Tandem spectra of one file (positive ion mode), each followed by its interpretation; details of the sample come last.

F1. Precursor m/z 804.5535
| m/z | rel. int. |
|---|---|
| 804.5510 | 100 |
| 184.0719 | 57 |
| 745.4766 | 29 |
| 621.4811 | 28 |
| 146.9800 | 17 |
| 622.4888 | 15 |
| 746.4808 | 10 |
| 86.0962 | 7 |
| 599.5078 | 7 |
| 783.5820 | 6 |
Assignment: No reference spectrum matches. No formula scored well. Precursor loses C3H9N to 745.4766. By mass alone: 86.0962 C5H12N+. Eluted at 709 s.

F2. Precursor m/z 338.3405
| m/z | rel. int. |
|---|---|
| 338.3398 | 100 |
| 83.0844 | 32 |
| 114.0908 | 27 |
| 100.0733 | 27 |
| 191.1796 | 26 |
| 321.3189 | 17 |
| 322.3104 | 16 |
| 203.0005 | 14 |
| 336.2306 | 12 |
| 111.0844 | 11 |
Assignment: Composition C22H44NO+; not identified further. Eluted at 716 s.

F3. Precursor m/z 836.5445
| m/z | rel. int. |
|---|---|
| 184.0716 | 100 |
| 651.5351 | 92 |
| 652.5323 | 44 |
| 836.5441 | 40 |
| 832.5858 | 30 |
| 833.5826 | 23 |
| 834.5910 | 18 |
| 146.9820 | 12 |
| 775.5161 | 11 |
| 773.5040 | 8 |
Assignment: C46H79NO10P+; most likely C46H78NO10P as [M+H]+. No structure assigned. Eluted at 716 s.

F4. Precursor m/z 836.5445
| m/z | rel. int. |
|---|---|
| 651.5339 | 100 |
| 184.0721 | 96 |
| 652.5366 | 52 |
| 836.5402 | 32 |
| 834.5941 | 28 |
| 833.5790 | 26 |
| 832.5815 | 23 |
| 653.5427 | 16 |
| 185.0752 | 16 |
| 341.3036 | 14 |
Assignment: Composition C46H79NO10P+; not identified further. Eluted at 717 s.

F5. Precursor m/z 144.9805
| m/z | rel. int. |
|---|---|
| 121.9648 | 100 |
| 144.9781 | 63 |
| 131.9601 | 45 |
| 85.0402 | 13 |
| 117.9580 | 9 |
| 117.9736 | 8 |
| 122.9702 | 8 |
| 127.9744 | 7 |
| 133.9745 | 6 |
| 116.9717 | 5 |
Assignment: Likely inorganic or metal-containing ion. Eluted at 719 s.

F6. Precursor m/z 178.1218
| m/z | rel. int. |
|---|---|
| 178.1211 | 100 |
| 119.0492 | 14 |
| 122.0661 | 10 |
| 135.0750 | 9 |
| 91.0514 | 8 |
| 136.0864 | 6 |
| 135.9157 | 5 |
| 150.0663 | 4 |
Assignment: Ion formula probably C11H16NO+. Eluted at 723 s.

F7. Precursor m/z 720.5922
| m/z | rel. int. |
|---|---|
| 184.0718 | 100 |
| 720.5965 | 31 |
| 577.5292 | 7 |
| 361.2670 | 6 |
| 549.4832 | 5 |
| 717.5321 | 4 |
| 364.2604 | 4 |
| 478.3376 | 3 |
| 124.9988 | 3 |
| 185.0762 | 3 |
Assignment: Tentatively the lipid PC O-32:0 (C40H82NO7P, [M+H]+). Eluted at 725 s.
Peak assignments: 184.0718 C5H15NO4P+

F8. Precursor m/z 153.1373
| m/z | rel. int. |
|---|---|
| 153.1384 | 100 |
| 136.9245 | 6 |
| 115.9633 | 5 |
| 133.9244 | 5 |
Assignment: Ion formula probably C9H17N2+. This scan alone may not settle the call. Eluted at 726 s.

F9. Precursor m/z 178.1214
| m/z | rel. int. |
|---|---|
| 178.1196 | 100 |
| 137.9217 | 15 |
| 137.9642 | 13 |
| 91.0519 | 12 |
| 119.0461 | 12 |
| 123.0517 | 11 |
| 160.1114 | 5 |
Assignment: C11H16NO+; most likely C11H15NO as [M+H]+. No structure assigned. Eluted at 727 s.

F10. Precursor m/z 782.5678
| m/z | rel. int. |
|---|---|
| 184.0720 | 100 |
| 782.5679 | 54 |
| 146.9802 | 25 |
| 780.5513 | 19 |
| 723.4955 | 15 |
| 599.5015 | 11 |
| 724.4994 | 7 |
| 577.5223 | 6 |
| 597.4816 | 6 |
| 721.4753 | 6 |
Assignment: Ion formula probably C44H81NO8P+. Likely class: Glycerophospholipids. Eluted at 731 s.
Peak assignments: 782.5679 C44H81NO8P+ precursor; 184.0720 C5H15NO4P+

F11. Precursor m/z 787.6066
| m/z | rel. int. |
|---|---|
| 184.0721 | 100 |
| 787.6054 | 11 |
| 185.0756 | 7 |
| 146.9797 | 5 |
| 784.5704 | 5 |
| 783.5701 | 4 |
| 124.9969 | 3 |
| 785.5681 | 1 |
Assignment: Ion formula probably C44H85NO8P+. What was isolated is the M+1 isotope of that ion. Eluted at 732 s.

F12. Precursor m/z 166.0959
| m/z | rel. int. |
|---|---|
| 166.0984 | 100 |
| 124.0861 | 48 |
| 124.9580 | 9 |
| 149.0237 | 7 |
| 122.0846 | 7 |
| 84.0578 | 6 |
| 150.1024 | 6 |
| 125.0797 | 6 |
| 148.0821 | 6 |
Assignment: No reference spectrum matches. Candidate ion formulas, none certain: C8H12N3O+, score 0.48. Eluted at 735 s.

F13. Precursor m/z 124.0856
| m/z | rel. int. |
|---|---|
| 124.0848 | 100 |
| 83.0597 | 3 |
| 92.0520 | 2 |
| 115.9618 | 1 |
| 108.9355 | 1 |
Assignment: Ion formula probably C6H10N3+. This scan alone may not settle the call. Eluted at 742 s.

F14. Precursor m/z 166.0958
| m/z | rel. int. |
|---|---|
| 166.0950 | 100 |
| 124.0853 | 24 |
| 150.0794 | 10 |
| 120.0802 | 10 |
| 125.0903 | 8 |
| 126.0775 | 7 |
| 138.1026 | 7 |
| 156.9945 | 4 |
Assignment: Ion formula probably C8H12N3O+. This scan alone may not settle the call. Eluted at 742 s.

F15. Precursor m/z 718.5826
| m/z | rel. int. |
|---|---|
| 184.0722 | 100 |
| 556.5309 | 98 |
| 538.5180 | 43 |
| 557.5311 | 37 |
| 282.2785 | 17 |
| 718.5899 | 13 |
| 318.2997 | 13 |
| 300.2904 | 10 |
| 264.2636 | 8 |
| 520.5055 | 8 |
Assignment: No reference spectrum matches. Candidate ion formulas, none certain: C39H81N3O6P+, score 0.11. Precursor loses C6H10O5 to 556.5309, C6H12O6 to 538.5180. Eluted at 743 s.

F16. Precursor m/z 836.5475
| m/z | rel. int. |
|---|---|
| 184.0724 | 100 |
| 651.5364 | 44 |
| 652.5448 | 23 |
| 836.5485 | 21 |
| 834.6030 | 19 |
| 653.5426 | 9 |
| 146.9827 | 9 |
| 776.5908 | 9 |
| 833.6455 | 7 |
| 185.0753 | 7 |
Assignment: C46H79NO10P+; most likely C46H78NO10P as [M+H]+. No structure assigned. Likely class: Glycerophospholipids. Eluted at 744 s.
Peak assignments: 653.5426 C43H73O4+; 652.5448 C39H74NO6+; 184.0724 C5H15NO4P+; 146.9827 C4H4O4P+

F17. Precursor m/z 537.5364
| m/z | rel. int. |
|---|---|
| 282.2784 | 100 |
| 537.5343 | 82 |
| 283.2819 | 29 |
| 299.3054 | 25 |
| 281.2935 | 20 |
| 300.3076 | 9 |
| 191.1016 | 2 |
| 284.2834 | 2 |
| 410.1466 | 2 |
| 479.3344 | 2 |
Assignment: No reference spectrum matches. Candidate ion formulas, none certain: C34H69N2O2+, score 0.21. Eluted at 749 s.

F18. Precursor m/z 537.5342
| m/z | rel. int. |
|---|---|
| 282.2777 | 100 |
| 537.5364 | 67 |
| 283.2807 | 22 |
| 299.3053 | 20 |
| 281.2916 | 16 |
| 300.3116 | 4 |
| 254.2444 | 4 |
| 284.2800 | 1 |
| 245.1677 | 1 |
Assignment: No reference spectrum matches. Candidate ion formulas, none certain: C34H69N2O2+, score 0.24. Eluted at 751 s.

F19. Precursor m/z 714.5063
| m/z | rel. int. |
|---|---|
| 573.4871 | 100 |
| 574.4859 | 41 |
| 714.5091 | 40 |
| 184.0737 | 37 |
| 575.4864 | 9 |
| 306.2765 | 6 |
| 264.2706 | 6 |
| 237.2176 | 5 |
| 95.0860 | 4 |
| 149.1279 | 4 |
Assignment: Composition C39H73NO8P+; not identified further. Eluted at 763 s.

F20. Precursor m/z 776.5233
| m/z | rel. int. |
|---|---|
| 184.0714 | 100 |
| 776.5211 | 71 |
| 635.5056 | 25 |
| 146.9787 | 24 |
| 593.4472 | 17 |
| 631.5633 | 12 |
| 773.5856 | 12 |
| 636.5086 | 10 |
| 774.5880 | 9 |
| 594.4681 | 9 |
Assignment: Ion formula probably C44H75NO8P+. This scan alone may not settle the call. Eluted at 763 s.
Peak assignments: 776.5211 C44H75NO8P+ precursor; 631.5633 C41H75O4+; 184.0714 C5H15NO4P+

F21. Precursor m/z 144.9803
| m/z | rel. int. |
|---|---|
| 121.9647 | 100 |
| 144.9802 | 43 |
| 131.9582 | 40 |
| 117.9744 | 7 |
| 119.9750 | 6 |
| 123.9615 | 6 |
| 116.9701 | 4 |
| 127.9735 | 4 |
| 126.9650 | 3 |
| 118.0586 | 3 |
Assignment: Likely inorganic or metal-containing ion. Eluted at 766 s.

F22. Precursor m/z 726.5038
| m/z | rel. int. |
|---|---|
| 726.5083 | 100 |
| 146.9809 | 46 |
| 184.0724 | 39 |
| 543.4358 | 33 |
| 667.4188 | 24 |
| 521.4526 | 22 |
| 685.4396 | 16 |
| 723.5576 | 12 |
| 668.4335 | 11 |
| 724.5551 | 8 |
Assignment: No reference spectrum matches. No formula scored well. Eluted at 767 s.

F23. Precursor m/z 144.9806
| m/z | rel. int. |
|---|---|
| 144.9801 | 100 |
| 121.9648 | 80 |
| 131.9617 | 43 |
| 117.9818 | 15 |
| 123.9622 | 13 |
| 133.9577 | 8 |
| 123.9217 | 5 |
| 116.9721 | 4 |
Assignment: Likely inorganic or metal-containing ion. Eluted at 768 s.

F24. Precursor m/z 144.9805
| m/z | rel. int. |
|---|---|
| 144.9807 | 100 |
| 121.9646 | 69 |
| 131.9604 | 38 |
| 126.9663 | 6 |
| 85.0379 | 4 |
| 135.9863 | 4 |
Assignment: Likely inorganic or metal-containing ion. This scan alone may not settle the call. Eluted at 770 s.

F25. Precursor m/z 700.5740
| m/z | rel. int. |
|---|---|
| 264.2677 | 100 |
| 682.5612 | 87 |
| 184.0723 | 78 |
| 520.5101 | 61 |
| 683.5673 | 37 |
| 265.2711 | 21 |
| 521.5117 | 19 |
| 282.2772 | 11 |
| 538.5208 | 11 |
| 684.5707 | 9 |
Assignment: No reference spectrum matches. No formula scored well. Precursor loses H2O to 682.5612, C6H10O5 to 538.5208, C6H12O6 to 520.5101. Eluted at 770 s.

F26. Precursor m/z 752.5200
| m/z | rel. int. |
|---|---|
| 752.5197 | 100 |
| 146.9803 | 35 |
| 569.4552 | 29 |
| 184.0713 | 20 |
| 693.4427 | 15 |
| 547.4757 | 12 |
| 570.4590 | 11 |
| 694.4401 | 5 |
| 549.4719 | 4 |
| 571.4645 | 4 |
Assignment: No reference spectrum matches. No formula scored well. Precursor loses C3H9N to 693.4427. Eluted at 774 s.

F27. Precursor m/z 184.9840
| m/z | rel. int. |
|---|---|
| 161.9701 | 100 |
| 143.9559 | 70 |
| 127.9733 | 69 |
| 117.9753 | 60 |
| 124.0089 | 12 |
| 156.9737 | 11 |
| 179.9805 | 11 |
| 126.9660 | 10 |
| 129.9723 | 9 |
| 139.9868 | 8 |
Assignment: Likely inorganic or metal-containing ion. Eluted at 775 s.

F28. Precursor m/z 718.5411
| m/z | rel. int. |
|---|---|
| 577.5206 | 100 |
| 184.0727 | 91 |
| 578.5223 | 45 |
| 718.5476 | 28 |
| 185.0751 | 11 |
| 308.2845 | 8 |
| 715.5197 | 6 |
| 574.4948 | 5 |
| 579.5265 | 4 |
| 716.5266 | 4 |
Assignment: Composition C39H77NO8P+; not identified further. Likely class: Glycerophospholipids. Eluted at 776 s.

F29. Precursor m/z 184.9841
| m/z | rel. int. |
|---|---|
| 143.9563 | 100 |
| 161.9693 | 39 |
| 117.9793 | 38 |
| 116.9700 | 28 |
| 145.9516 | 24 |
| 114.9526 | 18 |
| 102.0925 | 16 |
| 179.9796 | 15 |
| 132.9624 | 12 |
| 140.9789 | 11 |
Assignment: Likely inorganic or metal-containing ion. This scan alone may not settle the call. Eluted at 777 s.

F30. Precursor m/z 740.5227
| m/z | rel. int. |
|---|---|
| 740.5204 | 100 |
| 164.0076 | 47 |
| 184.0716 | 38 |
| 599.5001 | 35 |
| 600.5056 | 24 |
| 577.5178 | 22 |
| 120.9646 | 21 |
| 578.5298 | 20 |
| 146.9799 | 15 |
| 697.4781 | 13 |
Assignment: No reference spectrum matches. No formula scored well. Precursor loses C2H8NO4P to 599.5001. Eluted at 780 s.

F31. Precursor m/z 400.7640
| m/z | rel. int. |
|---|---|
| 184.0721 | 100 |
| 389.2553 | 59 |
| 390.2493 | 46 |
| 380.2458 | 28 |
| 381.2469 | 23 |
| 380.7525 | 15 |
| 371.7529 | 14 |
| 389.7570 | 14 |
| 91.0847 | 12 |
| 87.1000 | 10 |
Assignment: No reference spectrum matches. No formula scored well. By mass alone: 91.0847 C3H11N2O+. Eluted at 780 s.

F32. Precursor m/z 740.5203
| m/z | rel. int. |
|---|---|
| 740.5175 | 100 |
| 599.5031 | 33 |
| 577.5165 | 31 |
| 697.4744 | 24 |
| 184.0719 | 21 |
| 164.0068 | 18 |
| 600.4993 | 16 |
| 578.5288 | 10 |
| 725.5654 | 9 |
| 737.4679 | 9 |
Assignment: Composition C39H76NNaO8P+; not identified further. Another ion of the same compound would help confirm this. Eluted at 781 s.

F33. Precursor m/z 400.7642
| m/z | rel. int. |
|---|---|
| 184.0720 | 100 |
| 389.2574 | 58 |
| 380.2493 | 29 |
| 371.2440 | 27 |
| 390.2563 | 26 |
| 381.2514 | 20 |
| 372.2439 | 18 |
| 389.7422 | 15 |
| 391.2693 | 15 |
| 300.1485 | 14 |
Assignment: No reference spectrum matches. No formula scored well. Eluted at 781 s.

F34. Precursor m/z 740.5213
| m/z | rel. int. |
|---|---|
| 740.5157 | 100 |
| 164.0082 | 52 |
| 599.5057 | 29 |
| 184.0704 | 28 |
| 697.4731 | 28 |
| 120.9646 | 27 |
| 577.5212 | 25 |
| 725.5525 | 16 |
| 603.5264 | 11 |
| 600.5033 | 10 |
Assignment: Ion formula probably C39H76NNaO8P+. Another ion of the same compound would help confirm this. Eluted at 782 s.
Peak assignments: 740.5157 C39H76NNaO8P+ precursor; 697.4731 C37H71NaO8P+ (C2H5N lost); 603.5264 C37H72NaO4+; 599.5057 C34H73NaO4P+

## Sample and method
Sample origin: Mus musculus
MS platform: Bruker impact HD (Q-TOF)
Preparation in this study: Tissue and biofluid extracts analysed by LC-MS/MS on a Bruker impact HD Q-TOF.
Time: embryonic day 17.5
Dataset: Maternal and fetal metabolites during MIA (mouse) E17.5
